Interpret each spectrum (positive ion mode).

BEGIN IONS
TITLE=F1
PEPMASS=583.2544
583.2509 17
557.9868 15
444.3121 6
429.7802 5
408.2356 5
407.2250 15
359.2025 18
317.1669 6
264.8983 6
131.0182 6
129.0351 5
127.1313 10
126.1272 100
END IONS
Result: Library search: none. Formula: undetermined. Precursor loses C6H8O6 to 407.2250. Low-mass fragments fit 126.1272 C8H16N+. RT = 140 s

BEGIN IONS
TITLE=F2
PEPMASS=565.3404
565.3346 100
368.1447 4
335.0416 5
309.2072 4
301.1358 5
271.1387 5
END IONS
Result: C29H51NNaO6S+; most likely C29H51NO6S as [M+Na]+. No structure assigned. The selected precursor is its M+1 isotope peak. RT = 400 s

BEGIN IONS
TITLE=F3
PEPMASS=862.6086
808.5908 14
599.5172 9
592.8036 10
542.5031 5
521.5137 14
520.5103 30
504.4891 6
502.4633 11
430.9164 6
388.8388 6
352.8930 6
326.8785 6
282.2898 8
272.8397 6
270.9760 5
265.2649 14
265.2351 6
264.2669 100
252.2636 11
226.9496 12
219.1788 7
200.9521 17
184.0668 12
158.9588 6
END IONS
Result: A weak lead: PC 42:7, C50H86NO8P, [M+H]+. The selected precursor is its M+2 isotope peak. RT = 504 s

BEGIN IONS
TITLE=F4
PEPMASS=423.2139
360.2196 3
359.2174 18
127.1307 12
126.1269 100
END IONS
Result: Tentatively Lincomycin sulfoxide, CCCC1CC(C(=O)NC(C(C)O)C2OC([S+](C)[O-])C(O)C(O)C2O)N(C)C1 (C18H34N2O7S, [M+H]+). RT = 56 s.
Chance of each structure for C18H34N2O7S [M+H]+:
  Lincomycin sulfoxide, CCCC1CC(C(=O)NC(C(C)O)C2OC([S+](C)[O-])C(O)C(O)C2O)N(C)C1 (51%)
  CCCC1CC(NC(=O)C(C(C)O)C2OC([S+](C)[O-])C(O)C(O)C2O)N(C)C1 (4%)
  something else (45%)
Assigned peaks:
  126.1269: C8H16N+
  359.2174: C17H31N2O6+ loss of CH4OS

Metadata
Source given for the study: animalia
Instrument: maXis
Preparation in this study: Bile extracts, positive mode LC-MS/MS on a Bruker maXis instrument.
Material: bile
Method: positive mode LC-MS/MS, maXis
Project: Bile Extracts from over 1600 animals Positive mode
Tags: Bile Acids, Animals, Bile Salts
